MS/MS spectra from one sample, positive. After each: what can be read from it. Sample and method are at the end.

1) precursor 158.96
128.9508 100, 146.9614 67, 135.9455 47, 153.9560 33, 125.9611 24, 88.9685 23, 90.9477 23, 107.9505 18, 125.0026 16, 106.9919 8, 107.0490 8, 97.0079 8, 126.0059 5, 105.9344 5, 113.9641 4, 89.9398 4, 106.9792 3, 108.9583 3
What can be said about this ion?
Reads as inorganic or metal-containing ion. Confidence 0.80. Observed at 75 s.

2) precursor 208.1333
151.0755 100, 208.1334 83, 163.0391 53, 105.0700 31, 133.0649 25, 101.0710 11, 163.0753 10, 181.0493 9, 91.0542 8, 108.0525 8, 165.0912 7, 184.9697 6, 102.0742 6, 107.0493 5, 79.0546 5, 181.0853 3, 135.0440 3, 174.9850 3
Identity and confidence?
By mass alone: 107.0493 C7H7O+, 105.0700 C8H9+, 91.0542 C7H7+, 79.0546 C6H7+. Observed at 77 s.

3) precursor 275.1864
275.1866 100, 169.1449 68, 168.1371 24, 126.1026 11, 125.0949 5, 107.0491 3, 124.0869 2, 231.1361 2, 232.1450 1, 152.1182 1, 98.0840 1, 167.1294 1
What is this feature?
By mass alone: 126.1026 C6H12N3+. Observed at 80 s.

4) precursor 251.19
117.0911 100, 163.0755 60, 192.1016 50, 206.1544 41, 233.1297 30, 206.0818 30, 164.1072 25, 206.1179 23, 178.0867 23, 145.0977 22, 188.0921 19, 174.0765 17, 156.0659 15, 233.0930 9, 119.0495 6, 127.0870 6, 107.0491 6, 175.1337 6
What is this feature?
Unknown. Observed at 86 s.

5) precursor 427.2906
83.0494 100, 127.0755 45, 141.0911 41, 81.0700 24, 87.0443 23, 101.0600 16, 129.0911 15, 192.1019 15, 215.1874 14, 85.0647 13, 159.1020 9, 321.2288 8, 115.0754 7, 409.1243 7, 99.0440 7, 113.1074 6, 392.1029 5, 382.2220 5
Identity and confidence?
By mass alone: 159.1020 C8H15O3+, 141.0911 C8H13O2+, 129.0911 C7H13O2+, 127.0755 C7H11O2+, 115.0754 C6H11O2+, 113.1074 C6H13N2+, 101.0600 C5H9O2+, 87.0443 C4H7O2+, 83.0494 C5H7O+, 81.0700 C6H9+. Observed at 90 s.

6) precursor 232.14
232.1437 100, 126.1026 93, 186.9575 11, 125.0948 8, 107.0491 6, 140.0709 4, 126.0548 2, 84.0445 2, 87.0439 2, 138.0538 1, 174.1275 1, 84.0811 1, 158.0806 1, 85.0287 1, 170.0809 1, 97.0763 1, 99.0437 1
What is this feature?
By mass alone: 126.1026 C6H12N3+. Observed at 104 s.

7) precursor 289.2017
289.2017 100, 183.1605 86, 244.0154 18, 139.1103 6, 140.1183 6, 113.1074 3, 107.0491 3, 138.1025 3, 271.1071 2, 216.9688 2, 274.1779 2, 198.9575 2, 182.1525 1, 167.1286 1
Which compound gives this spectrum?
By mass alone: 140.1183 C7H14N3+. Observed at 108 s.

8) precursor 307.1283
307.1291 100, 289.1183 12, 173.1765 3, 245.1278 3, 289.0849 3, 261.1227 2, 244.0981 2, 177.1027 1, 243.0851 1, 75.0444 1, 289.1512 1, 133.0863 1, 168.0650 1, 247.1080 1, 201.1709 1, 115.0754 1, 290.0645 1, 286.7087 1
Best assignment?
By mass alone: 133.0863 C6H13O3+, 75.0444 C3H7O2+. Observed at 111 s.

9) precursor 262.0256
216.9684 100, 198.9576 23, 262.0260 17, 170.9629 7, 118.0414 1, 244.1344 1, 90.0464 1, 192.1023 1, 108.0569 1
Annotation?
Reads as inorganic or metal-containing ion. Confidence 0.80. Observed at 120 s.

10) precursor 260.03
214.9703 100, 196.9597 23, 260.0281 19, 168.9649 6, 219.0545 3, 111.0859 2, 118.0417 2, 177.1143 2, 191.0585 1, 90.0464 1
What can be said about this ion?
Reads as inorganic or metal-containing ion. Confidence 0.80. Observed at 120 s.

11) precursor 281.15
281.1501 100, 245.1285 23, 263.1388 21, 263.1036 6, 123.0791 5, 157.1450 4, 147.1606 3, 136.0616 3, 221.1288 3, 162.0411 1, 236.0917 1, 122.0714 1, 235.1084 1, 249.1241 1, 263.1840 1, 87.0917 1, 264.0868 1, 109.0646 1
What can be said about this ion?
By mass alone: 147.1606 C6H19N4+, 122.0714 C6H8N3+, 87.0917 C4H11N2+. Observed at 121 s.

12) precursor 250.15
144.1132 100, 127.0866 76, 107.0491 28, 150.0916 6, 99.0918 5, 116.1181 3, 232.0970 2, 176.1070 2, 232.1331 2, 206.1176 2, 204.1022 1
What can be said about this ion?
By mass alone: 144.1132 C6H14N3O+. Observed at 122 s.

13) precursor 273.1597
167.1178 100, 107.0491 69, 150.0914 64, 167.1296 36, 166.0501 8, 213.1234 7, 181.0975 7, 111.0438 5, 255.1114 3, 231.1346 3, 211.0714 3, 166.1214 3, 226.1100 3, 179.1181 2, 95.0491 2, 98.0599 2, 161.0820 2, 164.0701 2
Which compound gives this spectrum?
By mass alone: 150.0914 C9H12NO+. Observed at 122 s.

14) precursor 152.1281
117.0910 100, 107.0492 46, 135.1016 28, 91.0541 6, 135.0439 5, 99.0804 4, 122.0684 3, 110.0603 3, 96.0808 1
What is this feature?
By mass alone: 135.1016 C6H15O3+. Observed at 124 s.

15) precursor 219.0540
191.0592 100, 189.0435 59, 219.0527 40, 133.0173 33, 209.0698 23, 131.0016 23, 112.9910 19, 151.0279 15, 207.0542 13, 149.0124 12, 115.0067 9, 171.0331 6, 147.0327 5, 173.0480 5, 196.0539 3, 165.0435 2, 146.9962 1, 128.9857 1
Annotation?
Reads as calcium adduct ion (CaC7H15O5+). Confidence 0.96. Observed at 125 s.

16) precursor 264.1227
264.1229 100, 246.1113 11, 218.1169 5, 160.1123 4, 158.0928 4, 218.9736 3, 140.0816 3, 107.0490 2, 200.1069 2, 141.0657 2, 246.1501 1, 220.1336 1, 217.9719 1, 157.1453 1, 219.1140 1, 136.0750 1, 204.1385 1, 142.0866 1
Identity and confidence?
By mass alone: 160.1123 C11H14N+, 142.0866 C7H12NO2+, 141.0657 C6H9N2O2+, 140.0816 C6H10N3O+. Observed at 131 s.

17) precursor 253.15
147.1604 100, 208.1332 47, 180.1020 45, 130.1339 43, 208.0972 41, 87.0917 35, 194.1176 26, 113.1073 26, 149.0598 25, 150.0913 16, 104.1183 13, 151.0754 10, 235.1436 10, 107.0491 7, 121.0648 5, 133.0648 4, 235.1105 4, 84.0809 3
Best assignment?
By mass alone: 147.1604 C6H19N4+, 113.1073 C6H13N2+, 104.1183 C4H14N3+, 87.0917 C4H11N2+. Observed at 132 s.

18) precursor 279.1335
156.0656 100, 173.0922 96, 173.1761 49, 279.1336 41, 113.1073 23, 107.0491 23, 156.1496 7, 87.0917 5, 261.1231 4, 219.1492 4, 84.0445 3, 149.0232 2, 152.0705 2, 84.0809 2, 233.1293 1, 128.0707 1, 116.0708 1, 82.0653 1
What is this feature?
By mass alone: 173.0922 C7H13N2O3+, 156.0656 C7H10NO3+, 113.1073 C6H13N2+. Observed at 135 s.

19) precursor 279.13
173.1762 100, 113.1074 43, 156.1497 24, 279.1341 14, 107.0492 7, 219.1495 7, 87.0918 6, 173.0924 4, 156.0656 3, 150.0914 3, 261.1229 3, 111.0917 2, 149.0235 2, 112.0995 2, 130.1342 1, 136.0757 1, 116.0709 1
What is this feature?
By mass alone: 113.1074 C6H13N2+, 107.0492 C7H7O+, 87.0918 C4H11N2+. Observed at 141 s.

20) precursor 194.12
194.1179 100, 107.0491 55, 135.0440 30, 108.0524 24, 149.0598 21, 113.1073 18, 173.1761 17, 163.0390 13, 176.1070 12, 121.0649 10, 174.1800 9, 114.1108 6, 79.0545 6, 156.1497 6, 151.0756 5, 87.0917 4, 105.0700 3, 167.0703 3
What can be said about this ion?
No annotation. Observed at 142 s.

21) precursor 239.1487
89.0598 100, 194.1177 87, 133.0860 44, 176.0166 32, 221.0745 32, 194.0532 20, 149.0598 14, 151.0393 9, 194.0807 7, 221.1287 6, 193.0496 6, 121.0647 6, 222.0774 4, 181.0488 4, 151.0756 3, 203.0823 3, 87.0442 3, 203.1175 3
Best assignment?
By mass alone: 133.0860 C6H13O3+, 89.0598 C4H9O2+. Often a marker: 133.0860 (polyethylene glycol unit), 89.0598 (polyethylene glycol unit); isomers are possible. Observed at 144 s.

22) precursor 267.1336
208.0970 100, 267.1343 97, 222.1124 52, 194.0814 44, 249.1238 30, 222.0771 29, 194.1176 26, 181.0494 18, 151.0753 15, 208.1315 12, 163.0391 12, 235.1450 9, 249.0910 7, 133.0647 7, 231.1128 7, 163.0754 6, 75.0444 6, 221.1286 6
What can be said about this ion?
Reads as calcium adduct ion (CaC7H23N4O4+). Confidence 0.64. Observed at 144 s.

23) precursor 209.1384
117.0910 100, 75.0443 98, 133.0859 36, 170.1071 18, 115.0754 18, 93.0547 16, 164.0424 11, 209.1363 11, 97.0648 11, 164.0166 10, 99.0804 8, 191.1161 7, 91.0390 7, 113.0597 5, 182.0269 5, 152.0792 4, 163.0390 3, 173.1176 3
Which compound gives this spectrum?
By mass alone: 93.0547 C3H9O3+, 91.0390 C3H7O3+, 75.0443 C3H7O2+. Observed at 146 s.

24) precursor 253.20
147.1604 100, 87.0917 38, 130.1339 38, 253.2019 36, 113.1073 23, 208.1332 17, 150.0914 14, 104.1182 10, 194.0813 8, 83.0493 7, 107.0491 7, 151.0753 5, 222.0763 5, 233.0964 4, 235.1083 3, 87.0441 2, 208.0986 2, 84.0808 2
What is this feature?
By mass alone: 147.1604 C6H19N4+, 130.1339 C6H16N3+, 113.1073 C6H13N2+, 104.1182 C4H14N3+, 87.0917 C4H11N2+. Observed at 150 s.

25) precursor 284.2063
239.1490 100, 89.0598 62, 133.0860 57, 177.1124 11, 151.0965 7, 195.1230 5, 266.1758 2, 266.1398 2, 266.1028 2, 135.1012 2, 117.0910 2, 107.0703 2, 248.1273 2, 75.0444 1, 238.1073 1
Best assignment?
Not annotated. Observed at 151 s.

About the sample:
Source given for the study: environmental samples
Instrument: Q Exactive
Preparation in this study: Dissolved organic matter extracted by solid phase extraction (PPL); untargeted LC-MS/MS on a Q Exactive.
Sample: material: coral reef dissolved organic matter (PPL extract); extract: solid phase extraction PPL; setting: coral reef incubation experiment
Dataset: Coral reef DOM - REACTOME Hawaii 2017
